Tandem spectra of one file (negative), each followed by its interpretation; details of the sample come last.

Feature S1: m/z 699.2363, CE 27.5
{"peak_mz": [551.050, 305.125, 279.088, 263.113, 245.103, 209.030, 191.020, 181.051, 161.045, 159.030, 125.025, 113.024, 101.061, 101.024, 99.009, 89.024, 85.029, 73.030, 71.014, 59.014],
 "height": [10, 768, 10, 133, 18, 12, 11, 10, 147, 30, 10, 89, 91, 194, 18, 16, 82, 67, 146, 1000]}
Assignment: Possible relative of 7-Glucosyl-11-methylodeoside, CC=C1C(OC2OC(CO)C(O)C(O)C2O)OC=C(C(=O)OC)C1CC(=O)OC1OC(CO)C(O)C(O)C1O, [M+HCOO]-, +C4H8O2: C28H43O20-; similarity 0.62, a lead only. Candidate ion formulas, none certain: C28H43O20-, score 0.82. Assuming C28H43O20-: peaks explained: 305.125 C13H21O8-, 263.113 C11H19O7-, 161.045 C6H9O5-, 113.024 C5H5O3-, 101.061 C5H9O2-, 101.024 C4H5O3-, 85.029 C4H5O2-, 73.030 C3H5O2-, 71.014 C3H3O2-, 59.014 C2H3O2-.

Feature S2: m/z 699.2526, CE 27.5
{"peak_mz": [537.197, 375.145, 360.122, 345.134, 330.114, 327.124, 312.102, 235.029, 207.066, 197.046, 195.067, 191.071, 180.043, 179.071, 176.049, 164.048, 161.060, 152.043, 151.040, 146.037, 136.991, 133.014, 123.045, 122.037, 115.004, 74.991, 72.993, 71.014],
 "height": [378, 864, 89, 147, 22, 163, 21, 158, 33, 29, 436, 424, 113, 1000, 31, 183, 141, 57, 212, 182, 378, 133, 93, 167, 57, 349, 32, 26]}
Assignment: [M-H]- of C32H44O17; a weak lead is COc1cc(CC2(O)COC(c3ccc(OC4OC(CO)C(O)C(O)C4O)c(OC)c3)C2CO)ccc1OC1OC(CO)C(O)C(O)C1O or something close to it. Class: Lignan glycosides. (p = 0.52).
Possible structures for C32H44O17 [M-H]- (probability): COc1cc(CC2(O)COC(c3ccc(OC4OC(CO)C(O)C(O)C4O)c(OC)c3)C2CO)ccc1OC1OC(CO)C(O)C(O)C1O: 0.10; none of these: 0.90
Peak formulas, by exact mass: 537.197 = C26H33O12-; 375.145 = C20H23O7-; 345.134 = C19H21O6-; 327.124 = C19H19O5-; 195.067 = C10H11O4-; 191.071 = C11H11O3-; 180.043 = C9H8O4-•; 179.071 = C10H11O3-; 164.048 = C9H8O3-•; 161.060 = C10H9O2-; 151.040 = C8H7O3-; 146.037 = C9H6O2-•; 133.014 = C4H5O5-; 123.045 = C7H7O2-; 122.037 = C7H6O2-•; 115.004 = C4H3O4-

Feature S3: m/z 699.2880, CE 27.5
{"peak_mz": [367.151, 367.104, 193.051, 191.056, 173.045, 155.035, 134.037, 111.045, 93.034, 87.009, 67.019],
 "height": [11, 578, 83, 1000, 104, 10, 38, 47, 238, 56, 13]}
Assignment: Candidate ion formulas, none certain: C33H47O16-, score 0.87. Assuming C33H47O16-: fragment formulas: 367.104 C17H19O9-, 193.051 C10H9O4-, 191.056 C7H11O6-, 173.045 C7H9O5-, 111.045 C6H7O2-, 93.034 C6H5O-, 87.009 C3H3O3-.

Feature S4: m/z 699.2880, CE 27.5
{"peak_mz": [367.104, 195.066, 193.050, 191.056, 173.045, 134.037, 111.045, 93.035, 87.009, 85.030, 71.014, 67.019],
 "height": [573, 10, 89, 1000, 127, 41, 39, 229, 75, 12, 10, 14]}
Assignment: Candidate ion formulas, none certain: C33H47O16-, score 0.87. The first would be C33H48O16 as [M-H]-. Assuming C33H47O16-: fragment formulas: 367.104 C17H19O9-, 193.050 C10H9O4-, 191.056 C7H11O6-, 173.045 C7H9O5-, 93.035 C6H5O-, 87.009 C3H3O3-.

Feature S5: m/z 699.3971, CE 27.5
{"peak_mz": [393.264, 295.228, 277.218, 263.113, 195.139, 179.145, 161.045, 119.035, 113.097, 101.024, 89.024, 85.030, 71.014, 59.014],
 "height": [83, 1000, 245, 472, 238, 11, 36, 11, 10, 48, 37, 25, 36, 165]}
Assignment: Candidate ion formulas, none certain: C36H59O13-, score 0.74. Assuming C36H59O13-: fragments: 393.264 C23H37O5-, 295.228 C18H31O3-, 277.218 C18H29O2-, 263.113 C11H19O7-, 195.139 C12H19O2-, 101.024 C4H5O3-, 59.014 C2H3O2-.

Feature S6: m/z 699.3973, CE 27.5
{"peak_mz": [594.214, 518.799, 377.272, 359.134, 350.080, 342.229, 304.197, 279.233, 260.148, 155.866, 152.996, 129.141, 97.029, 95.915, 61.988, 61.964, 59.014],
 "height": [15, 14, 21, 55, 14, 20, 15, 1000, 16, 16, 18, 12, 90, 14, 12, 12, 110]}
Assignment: By mass alone: 97.029 C5H5O2-, 59.014 C2H3O2-.

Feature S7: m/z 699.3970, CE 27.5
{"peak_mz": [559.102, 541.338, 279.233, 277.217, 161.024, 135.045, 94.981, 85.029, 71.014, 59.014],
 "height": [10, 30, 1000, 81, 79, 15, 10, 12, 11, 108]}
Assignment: Candidate ion formulas, none certain: C36H59O13-, score 0.80. Assuming C36H59O13-: main product ions: 279.233 C18H31O2-, 277.217 C18H29O2-, 161.024 C9H5O3-, 59.014 C2H3O2-.

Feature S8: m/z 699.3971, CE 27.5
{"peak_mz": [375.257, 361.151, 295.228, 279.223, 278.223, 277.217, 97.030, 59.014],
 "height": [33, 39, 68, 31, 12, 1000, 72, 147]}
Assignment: Candidate ion formulas, none certain: C37H55N4O9-, score 0.12. By mass alone: 97.030 C5H5O2-, 59.014 C2H3O2-.

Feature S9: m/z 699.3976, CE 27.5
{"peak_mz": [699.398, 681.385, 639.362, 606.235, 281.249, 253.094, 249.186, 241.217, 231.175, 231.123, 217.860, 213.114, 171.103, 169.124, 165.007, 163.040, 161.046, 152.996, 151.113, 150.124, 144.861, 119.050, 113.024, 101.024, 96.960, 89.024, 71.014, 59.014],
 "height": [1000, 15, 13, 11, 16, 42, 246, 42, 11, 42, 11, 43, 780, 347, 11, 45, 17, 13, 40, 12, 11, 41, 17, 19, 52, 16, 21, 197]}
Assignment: Candidate ion formulas, none certain: C36H59O13-, score 0.69; C37H55N4O9-, score 0.29. Assuming C36H59O13-: fragments: 253.094 C9H17O8-, 249.186 C16H25O2-, 241.217 C15H29O2-, 231.123 C11H19O5-, 213.114 C11H17O4-, 171.103 C9H15O3-, 169.124 C10H17O2-, 163.040 C9H7O3-, 151.113 C10H15O-, 119.050 C8H7O-, 59.014 C2H3O2-.

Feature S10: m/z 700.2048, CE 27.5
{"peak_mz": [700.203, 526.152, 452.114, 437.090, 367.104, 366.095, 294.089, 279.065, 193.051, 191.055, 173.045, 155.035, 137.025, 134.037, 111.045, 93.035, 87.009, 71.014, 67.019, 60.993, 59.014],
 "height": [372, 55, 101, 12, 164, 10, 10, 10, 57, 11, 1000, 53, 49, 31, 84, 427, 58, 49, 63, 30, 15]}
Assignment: Candidate ion formulas, none certain: C37H34NO13-, score 0.47. By mass alone: 111.045 C6H7O2-, 93.035 C6H5O-, 87.009 C3H3O3-, 67.019 C4H3O-.

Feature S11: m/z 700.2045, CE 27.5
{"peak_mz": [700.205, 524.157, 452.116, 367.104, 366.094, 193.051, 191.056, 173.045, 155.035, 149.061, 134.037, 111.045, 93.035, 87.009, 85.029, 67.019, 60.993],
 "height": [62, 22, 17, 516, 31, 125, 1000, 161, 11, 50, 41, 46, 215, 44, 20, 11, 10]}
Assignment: Candidate ion formulas, none certain: C31H36F2NO15-, score 0.60; C37H34NO13-, score 0.30. Assuming C31H36F2NO15-: fragments: 193.051 C10H9O4-, 191.056 C7H11O6-, 173.045 C7H9O5-, 149.061 C9H9O2-, 111.045 C6H7O2-, 93.035 C6H5O-, 87.009 C3H3O3-.

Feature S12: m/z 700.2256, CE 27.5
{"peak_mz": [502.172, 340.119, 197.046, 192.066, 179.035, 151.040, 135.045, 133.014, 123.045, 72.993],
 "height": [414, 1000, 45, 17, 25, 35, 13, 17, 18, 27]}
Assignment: Candidate ion formulas, none certain: C34H38NO15-, score 0.76. The first would be C34H39NO15 as [M-H]-. Assuming C34H38NO15-: fragment formulas: 502.172 C25H28NO10-, 340.119 C19H18NO5-, 197.046 C9H9O5-.

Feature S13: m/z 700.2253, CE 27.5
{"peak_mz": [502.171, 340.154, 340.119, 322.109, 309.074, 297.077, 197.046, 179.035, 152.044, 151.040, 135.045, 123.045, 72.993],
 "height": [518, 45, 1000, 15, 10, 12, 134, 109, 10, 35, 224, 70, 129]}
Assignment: Candidate ion formulas, none certain: C34H38NO15-, score 0.64. The first would be C34H39NO15 as [M-H]-. Assuming C34H38NO15-: main product ions: 502.171 C25H28NO10-, 340.154 C20H22NO4-, 340.119 C19H18NO5-, 197.046 C9H9O5-, 179.035 C9H7O4-, 135.045 C8H7O2-, 123.045 C7H7O2-, 72.993 C2HO3-.

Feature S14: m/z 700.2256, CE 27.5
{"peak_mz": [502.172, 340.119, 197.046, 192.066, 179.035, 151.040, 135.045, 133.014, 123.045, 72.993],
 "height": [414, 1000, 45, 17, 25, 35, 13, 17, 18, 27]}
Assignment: Candidate ion formulas, none certain: C34H38NO15-, score 0.76. The first would be C34H39NO15 as [M-H]-. Assuming C34H38NO15-: assigned ions: 502.172 C25H28NO10-, 340.119 C19H18NO5-, 197.046 C9H9O5-.

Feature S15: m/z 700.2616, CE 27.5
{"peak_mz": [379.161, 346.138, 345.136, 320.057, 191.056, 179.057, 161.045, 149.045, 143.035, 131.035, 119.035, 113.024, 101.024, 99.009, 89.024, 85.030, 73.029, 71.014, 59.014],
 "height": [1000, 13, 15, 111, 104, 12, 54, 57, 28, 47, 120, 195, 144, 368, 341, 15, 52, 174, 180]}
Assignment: Candidate ion formulas, none certain: C35H42NO14-, score 0.63. The first would be C35H43NO14 as [M-H]-. Assuming C35H42NO14-: fragment formulas: 379.161 C16H27O10-, 320.057 C18H10NO5-, 191.056 C7H11O6-, 161.045 C6H9O5-, 149.045 C5H9O5-, 131.035 C5H7O4-, 119.035 C4H7O4-, 113.024 C5H5O3-, 101.024 C4H5O3-, 99.009 C4H3O3-, 89.024 C3H5O3-, 73.029 C3H5O2-, 71.014 C3H3O2-, 59.014 C2H3O2-.

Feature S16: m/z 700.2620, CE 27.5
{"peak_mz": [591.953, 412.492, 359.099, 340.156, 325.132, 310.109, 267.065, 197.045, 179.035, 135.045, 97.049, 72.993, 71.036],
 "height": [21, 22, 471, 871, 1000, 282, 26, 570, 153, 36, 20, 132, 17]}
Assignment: Candidate ion formulas, none certain: C35H42NO14-, score 0.58. The first would be C35H43NO14 as [M-H]-. Assuming C35H42NO14-: fragments: 359.099 C15H19O10-, 340.156 C20H22NO4-, 310.109 C18H16NO4-, 197.045 C9H9O5-, 179.035 C9H7O4-, 72.993 C2HO3-.

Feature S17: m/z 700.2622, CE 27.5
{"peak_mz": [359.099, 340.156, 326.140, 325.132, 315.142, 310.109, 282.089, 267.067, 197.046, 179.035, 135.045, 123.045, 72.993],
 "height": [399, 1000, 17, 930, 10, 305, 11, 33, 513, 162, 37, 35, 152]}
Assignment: Candidate ion formulas, none certain: C35H42NO14-, score 0.45. By mass alone: 72.993 C2HO3-.

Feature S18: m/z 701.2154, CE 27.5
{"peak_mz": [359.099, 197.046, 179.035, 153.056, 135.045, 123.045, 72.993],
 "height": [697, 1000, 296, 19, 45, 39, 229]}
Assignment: Candidate ion formulas, none certain: C27H41O21-, score 0.83; C28H45O16S2-, score 0.14. Assuming C27H41O21-: main product ions: 359.099 C15H19O10-, 197.046 C9H9O5-, 179.035 C9H7O4-, 135.045 C8H7O2-, 72.993 C2HO3-.

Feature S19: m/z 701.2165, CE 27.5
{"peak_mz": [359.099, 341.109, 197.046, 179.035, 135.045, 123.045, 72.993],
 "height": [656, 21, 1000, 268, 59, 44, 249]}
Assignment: Candidate ion formulas, none certain: C27H41O21-, score 0.57. Assuming C27H41O21-: assigned ions: 359.099 C15H19O10-, 197.046 C9H9O5-, 179.035 C9H7O4-, 135.045 C8H7O2-, 123.045 C7H7O2-, 72.993 C2HO3-.

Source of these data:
Organism listed for the study: Coptis chinensis
Acquired on: Q Exactive
Study: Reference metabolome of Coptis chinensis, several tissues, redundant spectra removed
